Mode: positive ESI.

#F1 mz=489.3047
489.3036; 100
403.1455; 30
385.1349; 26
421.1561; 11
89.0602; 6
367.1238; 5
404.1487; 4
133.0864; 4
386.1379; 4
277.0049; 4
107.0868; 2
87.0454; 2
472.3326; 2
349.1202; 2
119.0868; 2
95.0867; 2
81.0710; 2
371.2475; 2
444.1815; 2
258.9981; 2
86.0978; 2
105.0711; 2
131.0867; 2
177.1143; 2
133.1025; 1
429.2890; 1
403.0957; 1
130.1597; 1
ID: Small ions: 89.0602 C4H9O2+. Often a marker: 89.0602 (polyethylene glycol unit); isomers are possible. RT = 4.3 min

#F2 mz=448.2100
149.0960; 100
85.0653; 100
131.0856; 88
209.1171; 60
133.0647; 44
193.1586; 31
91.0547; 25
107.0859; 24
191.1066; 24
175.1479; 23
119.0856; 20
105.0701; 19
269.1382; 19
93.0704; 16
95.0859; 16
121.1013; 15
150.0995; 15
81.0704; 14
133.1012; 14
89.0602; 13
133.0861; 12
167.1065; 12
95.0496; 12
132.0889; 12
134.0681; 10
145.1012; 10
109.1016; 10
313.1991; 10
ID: Ranked ion formulas (unconfirmed): C19H34N3O7S+ (100% of fragment height). Small ions: 145.1012 C11H13+, 131.0856 C10H11+, 121.1013 C9H13+, 119.0856 C9H11+, 109.1016 C8H13+, 107.0859 C8H11+, 105.0701 C8H9+, 95.0859 C7H11+, 95.0496 C6H7O+, 93.0704 C7H9+, 91.0547 C7H7+, 89.0602 C4H9O2+, 85.0653 C5H9O+, 81.0704 C6H9+. Often a marker: 91.0547 (benzyl or tropylium); isomers are possible. RT = 4.1 min

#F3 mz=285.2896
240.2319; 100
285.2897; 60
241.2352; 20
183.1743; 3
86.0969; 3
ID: Likely N-[3-(Dimethylamino)propyl]dodecanamide, CCCCCCCCCCCC(=O)NCCCN(C)C or a close isomer (C17H36N2O, [M+H]+). Likely class: Fatty Acyls. RT = 4.5 min.
Ranked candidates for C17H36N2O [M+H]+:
  N-[3-(Dimethylamino)propyl]dodecanamide, CCCCCCCCCCCC(=O)NCCCN(C)C: 90%
  not listed: 10%
Assigned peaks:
  m/z 285.2897 C17H37N2O+ precursor
  m/z 240.2319 C15H30NO+

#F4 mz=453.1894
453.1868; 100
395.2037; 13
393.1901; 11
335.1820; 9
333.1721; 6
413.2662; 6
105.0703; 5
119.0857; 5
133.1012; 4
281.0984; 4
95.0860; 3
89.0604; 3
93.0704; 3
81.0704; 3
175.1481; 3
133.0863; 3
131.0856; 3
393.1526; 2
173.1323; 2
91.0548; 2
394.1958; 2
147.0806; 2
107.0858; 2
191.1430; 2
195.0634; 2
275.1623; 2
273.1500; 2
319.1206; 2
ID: Small ions: 173.1323 C13H17+, 131.0856 C10H11+, 119.0857 C9H11+, 107.0858 C8H11+, 105.0703 C8H9+, 95.0860 C7H11+, 93.0704 C7H9+, 91.0548 C7H7+, 89.0604 C4H9O2+, 81.0704 C6H9+. Often a marker: 91.0548 (benzyl or tropylium), 89.0604 (polyethylene glycol unit); isomers are possible. RT = 4.4 min

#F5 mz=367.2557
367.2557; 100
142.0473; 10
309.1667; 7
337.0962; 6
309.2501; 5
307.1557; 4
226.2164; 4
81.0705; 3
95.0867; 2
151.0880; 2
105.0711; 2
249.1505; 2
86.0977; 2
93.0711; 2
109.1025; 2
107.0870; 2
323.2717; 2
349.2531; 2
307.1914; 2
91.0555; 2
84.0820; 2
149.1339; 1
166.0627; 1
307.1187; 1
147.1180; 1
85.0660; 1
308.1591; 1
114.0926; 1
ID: Small ions: 81.0705 C6H9+. RT = 4.2 min

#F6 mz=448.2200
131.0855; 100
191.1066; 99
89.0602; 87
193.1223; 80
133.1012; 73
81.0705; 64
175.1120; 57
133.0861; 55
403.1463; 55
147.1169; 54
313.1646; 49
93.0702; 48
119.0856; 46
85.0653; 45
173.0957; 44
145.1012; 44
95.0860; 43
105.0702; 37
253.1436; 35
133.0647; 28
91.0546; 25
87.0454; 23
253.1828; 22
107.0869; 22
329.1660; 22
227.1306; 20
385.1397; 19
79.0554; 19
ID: Ion formula probably C20H34NO10+. This scan alone may not settle the call. RT = 4.0 min.
Assigned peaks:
  m/z 313.1646 C16H25O6+
  m/z 253.1828 C18H23N+•
  m/z 253.1436 C14H21O4+
  m/z 227.1306 C15H17NO+•
  m/z 193.1223 C12H17O2+
  m/z 191.1066 C12H15O2+
  m/z 175.1120 C12H15O+
  m/z 173.0957 C12H13O+
  m/z 147.1169 C11H15+
  m/z 145.1012 C11H13+
  m/z 133.0647 C9H9O+
  m/z 131.0855 C10H11+
  m/z 119.0856 C9H11+
  m/z 105.0702 C8H9+
  m/z 95.0860 C7H11+
  m/z 93.0702 C7H9+
  m/z 91.0546 C7H7+
  m/z 89.0602 C4H9O2+
  m/z 85.0653 C5H9O+
  m/z 81.0705 C6H9+

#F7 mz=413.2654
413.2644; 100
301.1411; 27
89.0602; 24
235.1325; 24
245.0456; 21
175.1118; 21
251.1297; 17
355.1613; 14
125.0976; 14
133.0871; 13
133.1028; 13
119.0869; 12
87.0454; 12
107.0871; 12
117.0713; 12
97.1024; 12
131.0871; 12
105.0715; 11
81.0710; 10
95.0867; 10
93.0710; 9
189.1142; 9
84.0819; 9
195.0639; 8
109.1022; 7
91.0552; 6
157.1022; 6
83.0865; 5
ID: Small ions: 157.1022 C12H13+, 109.1022 C8H13+, 91.0552 C7H7+, 89.0602 C4H9O2+. Often a marker: 91.0552 (benzyl or tropylium), 89.0602 (polyethylene glycol unit); isomers are possible. RT = 4.0 min

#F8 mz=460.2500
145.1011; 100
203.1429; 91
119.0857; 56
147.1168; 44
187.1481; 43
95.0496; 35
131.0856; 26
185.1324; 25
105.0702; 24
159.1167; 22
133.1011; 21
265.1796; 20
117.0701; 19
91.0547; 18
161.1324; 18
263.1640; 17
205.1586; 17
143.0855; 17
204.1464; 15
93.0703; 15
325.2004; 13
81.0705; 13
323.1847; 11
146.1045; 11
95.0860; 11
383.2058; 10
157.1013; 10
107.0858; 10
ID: Ranked ion formulas (unconfirmed): C26H38NO4S+ (96% of fragment height). Small ions: 161.1324 C12H17+, 159.1167 C12H15+, 157.1013 C12H13+, 147.1168 C11H15+, 145.1011 C11H13+, 143.0855 C11H11+, 131.0856 C10H11+, 119.0857 C9H11+, 117.0701 C9H9+, 107.0858 C8H11+, 105.0702 C8H9+, 95.0860 C7H11+, 95.0496 C6H7O+, 93.0703 C7H9+, 91.0547 C7H7+, 81.0705 C6H9+. Often a marker: 91.0547 (benzyl or tropylium); isomers are possible. RT = 4.4 min

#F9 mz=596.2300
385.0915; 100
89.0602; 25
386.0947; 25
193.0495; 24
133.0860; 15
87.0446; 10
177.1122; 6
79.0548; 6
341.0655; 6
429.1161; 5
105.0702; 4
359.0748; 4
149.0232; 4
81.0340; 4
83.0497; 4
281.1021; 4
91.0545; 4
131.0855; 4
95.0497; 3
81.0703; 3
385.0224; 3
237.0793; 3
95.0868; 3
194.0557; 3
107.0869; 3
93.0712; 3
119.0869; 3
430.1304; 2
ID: Small ions: 89.0602 C4H9O2+, 87.0446 C4H7O2+, 79.0548 C6H7+. Often a marker: 89.0602 (polyethylene glycol unit); isomers are possible. RT = 4.0 min

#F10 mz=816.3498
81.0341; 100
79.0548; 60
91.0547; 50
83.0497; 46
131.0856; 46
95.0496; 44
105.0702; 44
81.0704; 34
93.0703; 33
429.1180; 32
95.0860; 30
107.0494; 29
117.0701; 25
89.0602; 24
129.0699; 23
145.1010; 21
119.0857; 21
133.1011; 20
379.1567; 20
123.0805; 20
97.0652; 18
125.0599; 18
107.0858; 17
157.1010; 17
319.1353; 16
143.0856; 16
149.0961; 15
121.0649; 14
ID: Small ions: 157.1010 C12H13+, 145.1010 C11H13+, 143.0856 C11H11+, 131.0856 C10H11+, 129.0699 C10H9+, 125.0599 C7H9O2+, 121.0649 C8H9O+, 119.0857 C9H11+, 117.0701 C9H9+, 107.0858 C8H11+, 107.0494 C7H7O+, 105.0702 C8H9+, 97.0652 C6H9O+, 95.0860 C7H11+, 95.0496 C6H7O+, 93.0703 C7H9+, 91.0547 C7H7+, 89.0602 C4H9O2+, 83.0497 C5H7O+, 81.0704 C6H9+, 81.0341 C5H5O+, 79.0548 C6H7+. Often a marker: 91.0547 (benzyl or tropylium), 89.0602 (polyethylene glycol unit); isomers are possible. RT = 4.0 min

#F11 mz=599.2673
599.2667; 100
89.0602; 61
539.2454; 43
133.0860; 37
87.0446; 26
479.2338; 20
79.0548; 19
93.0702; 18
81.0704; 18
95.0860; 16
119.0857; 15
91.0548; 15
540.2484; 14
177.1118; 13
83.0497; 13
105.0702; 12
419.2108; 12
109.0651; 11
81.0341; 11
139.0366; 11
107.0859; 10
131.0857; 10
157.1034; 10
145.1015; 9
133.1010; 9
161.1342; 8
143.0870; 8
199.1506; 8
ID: Small ions: 145.1015 C11H13+, 131.0857 C10H11+, 119.0857 C9H11+, 109.0651 C7H9O+, 107.0859 C8H11+, 105.0702 C8H9+, 95.0860 C7H11+, 93.0702 C7H9+, 91.0548 C7H7+, 89.0602 C4H9O2+, 87.0446 C4H7O2+, 83.0497 C5H7O+, 81.0704 C6H9+, 81.0341 C5H5O+, 79.0548 C6H7+. Often a marker: 91.0548 (benzyl or tropylium), 89.0602 (polyethylene glycol unit); isomers are possible. RT = 4.4 min

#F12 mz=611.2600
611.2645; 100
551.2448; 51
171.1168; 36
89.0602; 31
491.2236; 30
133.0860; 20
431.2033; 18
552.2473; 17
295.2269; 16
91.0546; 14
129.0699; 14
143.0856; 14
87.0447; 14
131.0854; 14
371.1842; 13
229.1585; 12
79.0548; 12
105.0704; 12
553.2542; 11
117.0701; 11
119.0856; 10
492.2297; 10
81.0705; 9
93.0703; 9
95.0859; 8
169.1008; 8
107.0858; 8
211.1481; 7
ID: Small ions: 171.1168 C13H15+, 169.1008 C13H13+, 143.0856 C11H11+, 131.0854 C10H11+, 129.0699 C10H9+, 119.0856 C9H11+, 117.0701 C9H9+, 107.0858 C8H11+, 105.0704 C8H9+, 95.0859 C7H11+, 93.0703 C7H9+, 91.0546 C7H7+, 89.0602 C4H9O2+, 87.0447 C4H7O2+, 81.0705 C6H9+, 79.0548 C6H7+. Often a marker: 91.0546 (benzyl or tropylium), 89.0602 (polyethylene glycol unit); isomers are possible. RT = 4.4 min

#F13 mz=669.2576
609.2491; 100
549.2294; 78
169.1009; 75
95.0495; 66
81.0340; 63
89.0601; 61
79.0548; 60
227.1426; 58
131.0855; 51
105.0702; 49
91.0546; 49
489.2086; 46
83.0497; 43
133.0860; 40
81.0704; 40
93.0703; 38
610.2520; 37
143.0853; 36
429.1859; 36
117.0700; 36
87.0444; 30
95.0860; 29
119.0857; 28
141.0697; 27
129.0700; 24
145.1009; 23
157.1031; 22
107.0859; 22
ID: Small ions: 169.1009 C13H13+, 145.1009 C11H13+, 143.0853 C11H11+, 141.0697 C11H9+, 131.0855 C10H11+, 129.0700 C10H9+, 119.0857 C9H11+, 117.0700 C9H9+, 107.0859 C8H11+, 105.0702 C8H9+, 95.0860 C7H11+, 95.0495 C6H7O+, 93.0703 C7H9+, 91.0546 C7H7+, 89.0601 C4H9O2+, 87.0444 C4H7O2+, 83.0497 C5H7O+, 81.0704 C6H9+, 81.0340 C5H5O+, 79.0548 C6H7+. Often a marker: 91.0546 (benzyl or tropylium), 89.0601 (polyethylene glycol unit); isomers are possible. RT = 4.3 min

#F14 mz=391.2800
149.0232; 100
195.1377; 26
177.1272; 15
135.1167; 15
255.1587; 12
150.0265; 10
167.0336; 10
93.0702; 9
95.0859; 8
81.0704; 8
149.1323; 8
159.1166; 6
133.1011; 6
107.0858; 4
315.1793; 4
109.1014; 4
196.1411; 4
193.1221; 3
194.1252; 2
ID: Small ions: 159.1166 C12H15+, 149.1323 C11H17+, 135.1167 C10H15+, 95.0859 C7H11+, 93.0702 C7H9+, 81.0704 C6H9+. RT = 4.1 min

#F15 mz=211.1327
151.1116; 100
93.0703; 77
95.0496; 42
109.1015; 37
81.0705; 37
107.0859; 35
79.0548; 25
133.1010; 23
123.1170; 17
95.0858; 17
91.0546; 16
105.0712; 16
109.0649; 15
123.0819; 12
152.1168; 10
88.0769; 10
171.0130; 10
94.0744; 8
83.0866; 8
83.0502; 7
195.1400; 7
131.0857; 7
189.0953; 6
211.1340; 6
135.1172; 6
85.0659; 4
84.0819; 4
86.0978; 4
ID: Ion C12H19O3+, likely [M+H]+ of C12H18O3; structure open. RT = 3.9 min.
Assigned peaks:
  m/z 211.1340 C12H19O3+ precursor
  m/z 151.1116 C10H15O+
  m/z 135.1172 C10H15+
  m/z 131.0857 C10H11+
  m/z 123.1170 C9H15+
  m/z 109.1015 C8H13+
  m/z 109.0649 C7H9O+
  m/z 107.0859 C8H11+
  m/z 95.0858 C7H11+
  m/z 95.0496 C6H7O+
  m/z 93.0703 C7H9+
  m/z 91.0546 C7H7+
  m/z 85.0659 C5H9O+
  m/z 83.0866 C6H11+
  m/z 83.0502 C5H7O+
  m/z 81.0705 C6H9+
  m/z 79.0548 C6H7+

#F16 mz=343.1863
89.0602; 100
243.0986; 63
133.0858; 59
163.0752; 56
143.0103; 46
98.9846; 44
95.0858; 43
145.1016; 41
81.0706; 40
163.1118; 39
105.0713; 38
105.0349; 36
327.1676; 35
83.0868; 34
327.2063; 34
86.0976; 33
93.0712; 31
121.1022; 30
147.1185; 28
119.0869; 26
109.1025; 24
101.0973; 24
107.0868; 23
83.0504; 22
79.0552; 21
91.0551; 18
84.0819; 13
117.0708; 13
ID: Small ions: 145.1016 C11H13+, 117.0708 C9H9+, 95.0858 C7H11+, 91.0551 C7H7+, 89.0602 C4H9O2+, 81.0706 C6H9+, 79.0552 C6H7+. Often a marker: 91.0551 (benzyl or tropylium), 89.0602 (polyethylene glycol unit); isomers are possible. RT = 4.1 min

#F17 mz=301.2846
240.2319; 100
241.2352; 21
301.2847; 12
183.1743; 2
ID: Likely lauramidopropyl dimethylamine oxide, CCCCCCCCCCCC(=O)NCCC[N+](C)(C)[O-] or a close isomer (C17H36N2O2, [M+H]+). Likely class: Fatty Acyls. RT = 4.5 min.
Ranked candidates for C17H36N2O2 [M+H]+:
  lauramidopropyl dimethylamine oxide, CCCCCCCCCCCC(=O)NCCC[N+](C)(C)[O-]: 76%
  not listed: 24%
Assigned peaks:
  m/z 301.2847 C17H37N2O2+ precursor
  m/z 240.2319 C15H30NO+

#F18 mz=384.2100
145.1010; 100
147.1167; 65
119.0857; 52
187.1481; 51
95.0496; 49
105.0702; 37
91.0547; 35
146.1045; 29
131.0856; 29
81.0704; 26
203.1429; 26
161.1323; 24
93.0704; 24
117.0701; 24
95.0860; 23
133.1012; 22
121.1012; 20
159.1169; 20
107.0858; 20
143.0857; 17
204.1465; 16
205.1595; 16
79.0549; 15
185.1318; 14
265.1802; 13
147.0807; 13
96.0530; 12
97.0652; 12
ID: Ranked ion formulas (unconfirmed): C22H30N3OS+ (95% of fragment height). Losses from the precursor: C6H12O6 to 204.1465. Small ions: 161.1323 C12H17+, 159.1169 C12H15+, 147.1167 C11H15+, 145.1010 C11H13+, 143.0857 C11H11+, 131.0856 C10H11+, 121.1012 C9H13+, 119.0857 C9H11+, 117.0701 C9H9+, 107.0858 C8H11+, 105.0702 C8H9+, 97.0652 C6H9O+, 95.0860 C7H11+, 95.0496 C6H7O+, 93.0704 C7H9+, 91.0547 C7H7+, 81.0704 C6H9+, 79.0549 C6H7+. Often a marker: 91.0547 (benzyl or tropylium); isomers are possible. RT = 4.5 min

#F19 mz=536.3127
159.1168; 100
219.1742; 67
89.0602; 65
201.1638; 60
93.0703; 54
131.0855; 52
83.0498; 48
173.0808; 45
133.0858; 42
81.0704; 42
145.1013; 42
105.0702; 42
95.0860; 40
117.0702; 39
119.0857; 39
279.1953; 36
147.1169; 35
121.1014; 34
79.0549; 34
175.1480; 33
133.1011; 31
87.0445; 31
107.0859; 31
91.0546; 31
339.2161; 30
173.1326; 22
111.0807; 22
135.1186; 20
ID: Ranked ion formulas (unconfirmed): C29H47NO6P+ (100% of fragment height). Top candidate: [M+H]+ of C29H46NO6P. Under C29H47NO6P+: assigned ions: 279.1953 C17H27O3+, 219.1742 C15H23O+, 201.1638 C15H21+, 175.1480 C13H19+, 173.1326 C13H17+, 159.1168 C12H15+, 147.1169 C11H15+, 145.1013 C11H13+, 131.0855 C10H11+, 121.1014 C9H13+, 119.0857 C9H11+, 117.0702 C9H9+, 111.0807 C7H11O+, 107.0859 C8H11+, 105.0702 C8H9+, 95.0860 C7H11+, 93.0703 C7H9+, 91.0546 C7H7+, 87.0445 C4H7O2+, 83.0498 C5H7O+, 81.0704 C6H9+, 79.0549 C6H7+. RT = 4.5 min

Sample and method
Source: Homo sapiens
Mass spectrometer: Q Exactive
Preparation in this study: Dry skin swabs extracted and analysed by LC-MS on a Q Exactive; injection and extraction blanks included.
Sample metadata: material: skin swab, left hip (dry swab); time: 0 days since placement; clinical group: pre rupture
Study: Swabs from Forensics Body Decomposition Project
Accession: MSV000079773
